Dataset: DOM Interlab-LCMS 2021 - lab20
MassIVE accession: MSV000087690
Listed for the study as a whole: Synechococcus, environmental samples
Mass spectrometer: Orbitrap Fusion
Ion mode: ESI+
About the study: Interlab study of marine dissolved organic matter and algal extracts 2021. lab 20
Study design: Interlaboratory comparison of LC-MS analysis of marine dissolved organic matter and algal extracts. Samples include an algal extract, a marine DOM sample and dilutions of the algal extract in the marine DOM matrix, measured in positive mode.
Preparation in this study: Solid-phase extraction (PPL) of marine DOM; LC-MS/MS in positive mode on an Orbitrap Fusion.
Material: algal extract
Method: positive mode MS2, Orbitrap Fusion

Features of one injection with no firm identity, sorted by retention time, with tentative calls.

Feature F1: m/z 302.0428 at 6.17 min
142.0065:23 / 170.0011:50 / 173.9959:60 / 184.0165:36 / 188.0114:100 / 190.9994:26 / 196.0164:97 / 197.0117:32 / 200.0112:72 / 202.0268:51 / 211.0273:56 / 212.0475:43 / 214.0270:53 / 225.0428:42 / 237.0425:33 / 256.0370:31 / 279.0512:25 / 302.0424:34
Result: Precursor loses CH2O2 to 256.0370, C5H8O4 to 170.0011.

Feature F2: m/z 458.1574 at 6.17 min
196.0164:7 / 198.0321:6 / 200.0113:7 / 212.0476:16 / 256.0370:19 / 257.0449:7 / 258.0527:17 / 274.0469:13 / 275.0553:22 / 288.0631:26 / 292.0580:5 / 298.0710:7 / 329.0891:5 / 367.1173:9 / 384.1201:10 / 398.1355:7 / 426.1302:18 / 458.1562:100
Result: Precursor loses CH4O to 426.1302, C2H4O2 to 398.1355. Tentative formulas, best first: C19H28N3O8S+ (100% of fragment height).

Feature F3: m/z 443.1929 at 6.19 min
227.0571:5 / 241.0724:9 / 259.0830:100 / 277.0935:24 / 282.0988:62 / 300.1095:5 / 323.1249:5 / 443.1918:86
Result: Tentative formulas, best first: C19H31N4O6S+ (81% of fragment height).

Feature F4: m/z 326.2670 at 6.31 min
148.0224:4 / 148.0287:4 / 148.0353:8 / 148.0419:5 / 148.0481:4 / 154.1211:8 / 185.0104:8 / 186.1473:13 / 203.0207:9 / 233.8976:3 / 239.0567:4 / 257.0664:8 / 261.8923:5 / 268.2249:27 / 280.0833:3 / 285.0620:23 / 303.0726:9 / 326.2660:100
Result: Low-mass fragments fit 154.1211 C9H16NO+.

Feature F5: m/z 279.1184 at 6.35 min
149.0220:100 "C8H5O3+ (loss of C5H15NaO2)" / 219.0545:5 / 279.1180:25 "C13H20NaO5+ precursor"
Result: Best ion formula, uncertain: C13H20NaO5+. This ion alone may not settle the call.

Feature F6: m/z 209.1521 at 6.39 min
120.9798:14 / 121.1002:44 "C9H13+ (loss of C4H8O2)" / 125.9851:55 / 126.9885:15 / 131.0844:17 "C10H11+ (loss of C3H10O2)" / 133.1001:43 "C10H13+ (loss of C3H8O2)" / 135.0793:41 "C9H11O+ (loss of C4H10O)" / 135.1157:37 "C10H15+ (loss of C3H6O2)" / 143.9955:44 / 144.9990:15 / 149.0947:57 "C10H13O+ (loss of C3H8O)" / 149.1311:28 "C11H17+ (loss of C2H4O2)" / 151.1106:24 "C10H15O+ (loss of C3H6O)" / 163.1468:26 "C12H19+ (loss of CH2O2)" / 167.0114:33 / 173.1309:47 "C13H17+ (loss of 2 H2O)" / 191.1413:100 "C13H19O+ (loss of H2O)" / 209.1516:36 "C13H21O2+ precursor"
Result: Likely formula C13H20O2 ([M+H]+, ion C13H21O2+).

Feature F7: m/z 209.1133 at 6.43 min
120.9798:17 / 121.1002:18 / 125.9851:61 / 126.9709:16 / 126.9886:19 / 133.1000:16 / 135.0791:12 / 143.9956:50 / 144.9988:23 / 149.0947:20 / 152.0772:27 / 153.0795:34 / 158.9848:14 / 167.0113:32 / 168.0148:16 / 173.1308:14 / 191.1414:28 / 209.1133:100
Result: Best ion formula, uncertain: C10H18NaO3+. This scan alone may not settle the call. Some main peaks are unassigned, so the spectrum may be mixed.

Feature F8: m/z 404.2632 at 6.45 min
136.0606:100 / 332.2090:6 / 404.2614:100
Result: Low-mass fragments fit 136.0606 C5H6N5+. Commonly read as 136.0606 (protonated adenine), though other structures fit. Tentative formulas, best first: C21H34N5O3+ (59% of fragment height).

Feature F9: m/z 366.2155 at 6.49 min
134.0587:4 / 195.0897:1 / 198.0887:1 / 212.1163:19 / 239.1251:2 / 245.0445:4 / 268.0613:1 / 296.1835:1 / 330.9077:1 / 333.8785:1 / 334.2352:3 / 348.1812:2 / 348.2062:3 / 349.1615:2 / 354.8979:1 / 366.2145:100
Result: Tentative formulas, best first: C22H28N3O2+ (39% of fragment height). Top candidate: [M+H]+ of C22H27N3O2. Assuming C22H28N3O2+: assigned ions: 212.1163 C13H14N3+, 195.0897 C13H11N2+, 134.0587 C8H8NO+.

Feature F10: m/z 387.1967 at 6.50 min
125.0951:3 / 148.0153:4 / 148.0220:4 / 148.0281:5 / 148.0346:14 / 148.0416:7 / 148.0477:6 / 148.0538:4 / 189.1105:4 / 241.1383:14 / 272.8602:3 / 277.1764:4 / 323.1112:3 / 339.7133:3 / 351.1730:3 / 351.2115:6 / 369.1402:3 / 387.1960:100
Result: Precursor loses C6H10O4 to 241.1383. Low-mass fragments fit 125.0951 C8H13O+.

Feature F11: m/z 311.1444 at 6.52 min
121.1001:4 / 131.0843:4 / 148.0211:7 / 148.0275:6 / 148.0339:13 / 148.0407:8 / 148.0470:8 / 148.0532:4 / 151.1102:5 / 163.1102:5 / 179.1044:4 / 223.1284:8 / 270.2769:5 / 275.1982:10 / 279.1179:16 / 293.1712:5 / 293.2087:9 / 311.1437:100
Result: Best ion formula, uncertain: C14H24NaO6+. This ion alone may not settle the call.

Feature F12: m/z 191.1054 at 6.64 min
121.0638:5 "C8H9O+ (loss of C4H6O)" / 121.1002:22 "C9H13+ (loss of C3H2O2)" / 131.0845:14 "C10H11+ (loss of C2H4O2)" / 133.0637:20 "C9H9O+ (loss of C3H6O)" / 133.0999:11 "C10H13+ (loss of C2H2O2)" / 135.0792:7 "C9H11O+ (loss of C3H4O)" / 135.1156:5 "C10H15+ (loss of C2O2)" / 139.9809:57 / 145.0636:8 "C10H9O+ (loss of C2H6O)" / 145.1001:19 "C11H13+ (loss of CH2O2)" / 149.0947:15 "C10H13O+ (loss of C2H2O)" / 150.0254:8 / 154.9889:6 / 158.0710:6 "C11H10O+•" / 163.1105:12 "C11H15O+ (loss of CO)" / 167.9755:29 / 173.0948:18 "C12H13O+ (loss of H2O)" / 191.1050:100 "C12H15O2+ precursor"
Result: Composition C12H15O2+; not identified further.

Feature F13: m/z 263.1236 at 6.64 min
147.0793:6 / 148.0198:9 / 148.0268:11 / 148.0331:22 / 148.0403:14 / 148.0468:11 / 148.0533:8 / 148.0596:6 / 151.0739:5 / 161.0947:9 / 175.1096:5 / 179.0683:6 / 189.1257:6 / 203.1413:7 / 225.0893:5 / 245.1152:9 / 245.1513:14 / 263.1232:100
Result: Composition C13H20NaO4+; not identified further. This ion alone may not settle the call.

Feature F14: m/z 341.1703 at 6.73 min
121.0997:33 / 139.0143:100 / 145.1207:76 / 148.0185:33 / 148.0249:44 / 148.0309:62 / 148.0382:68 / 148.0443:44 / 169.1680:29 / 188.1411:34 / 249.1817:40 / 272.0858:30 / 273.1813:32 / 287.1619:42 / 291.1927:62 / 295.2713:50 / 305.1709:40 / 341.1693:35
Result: Low-mass fragments fit 145.1207 C8H17O2+, 121.0997 C9H13+.

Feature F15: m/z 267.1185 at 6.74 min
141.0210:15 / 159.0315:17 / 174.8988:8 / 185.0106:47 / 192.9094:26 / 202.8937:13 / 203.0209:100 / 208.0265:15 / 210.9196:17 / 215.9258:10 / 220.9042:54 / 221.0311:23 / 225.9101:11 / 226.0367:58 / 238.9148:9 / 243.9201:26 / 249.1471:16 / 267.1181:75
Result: Best ion formula, uncertain: C12H20NaO5+. This spectrum alone may not be enough to confirm it. Some main peaks are unassigned, so the spectrum may be mixed.

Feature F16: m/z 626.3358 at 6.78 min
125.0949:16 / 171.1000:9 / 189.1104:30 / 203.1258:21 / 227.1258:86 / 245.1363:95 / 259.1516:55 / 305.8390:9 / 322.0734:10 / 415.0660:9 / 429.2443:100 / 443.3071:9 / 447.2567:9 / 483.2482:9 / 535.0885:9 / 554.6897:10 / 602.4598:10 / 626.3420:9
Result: Low-mass fragments fit 171.1000 C9H15O3+, 125.0949 C8H13O+.

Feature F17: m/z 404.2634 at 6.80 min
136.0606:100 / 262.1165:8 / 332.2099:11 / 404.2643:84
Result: Low-mass fragments fit 136.0606 C5H6N5+. Commonly read as 136.0606 (protonated adenine), though other structures fit. Tentative formulas, best first: C21H34N5O3+ (53% of fragment height).

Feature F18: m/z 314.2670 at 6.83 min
128.1420:7 "C8H18N+ (loss of C10H18O3)" / 142.1578:53 "C9H20N+ (loss of C9H16O3)" / 148.0195:9 / 148.0260:13 / 148.0321:23 / 148.0392:20 / 148.0454:13 / 148.0517:11 / 154.1211:43 "C9H16NO+ (loss of C9H20O2)" / 172.1317:100 "C9H18NO2+ (loss of C9H18O)" / 196.2048:8 "C13H26N+ (loss of C5H10O3)" / 214.2149:7 "C13H28NO+ (loss of C5H8O2)" / 237.1454:6 / 273.1434:7 / 279.1565:9 / 291.8321:6 / 296.2198:8 / 314.2659:10 "C18H36NO3+ precursor"
Result: Likely formula C18H35NO3 ([M+H]+, ion C18H36NO3+).

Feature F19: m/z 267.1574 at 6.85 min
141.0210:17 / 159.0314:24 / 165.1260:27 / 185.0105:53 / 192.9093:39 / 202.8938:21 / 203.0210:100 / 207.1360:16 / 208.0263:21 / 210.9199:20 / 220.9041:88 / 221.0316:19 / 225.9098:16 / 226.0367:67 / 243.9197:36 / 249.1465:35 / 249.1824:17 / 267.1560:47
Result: Best ion formula, uncertain: C15H23O4+. Some main peaks are unassigned, so the spectrum may be mixed.

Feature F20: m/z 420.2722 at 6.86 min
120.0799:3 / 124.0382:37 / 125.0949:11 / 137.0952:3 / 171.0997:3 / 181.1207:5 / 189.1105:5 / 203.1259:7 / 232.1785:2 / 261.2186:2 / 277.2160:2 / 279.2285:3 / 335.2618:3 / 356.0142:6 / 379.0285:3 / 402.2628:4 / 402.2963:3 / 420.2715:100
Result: Tentative formulas, best first: C24H38NO5+ (55% of fragment height). Assuming C24H38NO5+: main product ions: 261.2186 C18H29O+, 203.1259 C10H19O4+, 189.1105 C9H17O4+, 181.1207 C11H17O2+, 171.0997 C9H15O3+, 137.0952 C9H13O+, 125.0949 C8H13O+, 124.0382 C6H6NO2+, 120.0799 C8H10N+.

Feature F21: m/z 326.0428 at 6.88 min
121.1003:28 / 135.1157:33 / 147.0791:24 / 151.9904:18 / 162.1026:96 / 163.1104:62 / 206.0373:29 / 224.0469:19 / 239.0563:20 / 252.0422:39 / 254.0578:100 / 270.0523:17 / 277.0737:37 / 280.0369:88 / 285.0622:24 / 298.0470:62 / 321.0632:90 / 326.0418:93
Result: Precursor loses CO to 298.0470, CH2O2 to 280.0369, C2H2O3 to 252.0422. Low-mass fragments fit 121.1003 C9H13+.

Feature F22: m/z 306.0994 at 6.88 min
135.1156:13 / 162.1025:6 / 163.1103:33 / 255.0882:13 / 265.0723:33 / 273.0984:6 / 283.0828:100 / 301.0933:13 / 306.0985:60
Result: Low-mass fragments fit 163.1103 C11H15O+, 135.1156 C10H15+.

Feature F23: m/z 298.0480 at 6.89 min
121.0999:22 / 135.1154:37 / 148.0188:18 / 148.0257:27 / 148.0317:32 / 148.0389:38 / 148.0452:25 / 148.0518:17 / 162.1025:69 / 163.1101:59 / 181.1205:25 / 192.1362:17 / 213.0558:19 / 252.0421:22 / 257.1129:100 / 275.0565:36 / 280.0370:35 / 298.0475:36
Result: Precursor loses H2O to 280.0370, CH2O2 to 252.0421.

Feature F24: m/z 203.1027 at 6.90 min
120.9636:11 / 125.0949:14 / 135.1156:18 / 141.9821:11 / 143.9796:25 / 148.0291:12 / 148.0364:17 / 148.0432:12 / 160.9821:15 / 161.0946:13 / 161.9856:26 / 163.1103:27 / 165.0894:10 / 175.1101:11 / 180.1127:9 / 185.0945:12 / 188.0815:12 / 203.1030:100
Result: Composition C11H16NaO2+; not identified further. This ion alone may not settle the call.

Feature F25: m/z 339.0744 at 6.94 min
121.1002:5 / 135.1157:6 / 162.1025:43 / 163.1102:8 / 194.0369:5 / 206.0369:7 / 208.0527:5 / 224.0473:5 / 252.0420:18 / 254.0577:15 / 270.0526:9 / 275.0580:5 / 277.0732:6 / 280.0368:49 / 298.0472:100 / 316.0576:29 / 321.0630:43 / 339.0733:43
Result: Precursor loses H2O to 321.0630. Low-mass fragments fit 163.1102 C11H15O+, 135.1157 C10H15+, 121.1002 C9H13+.
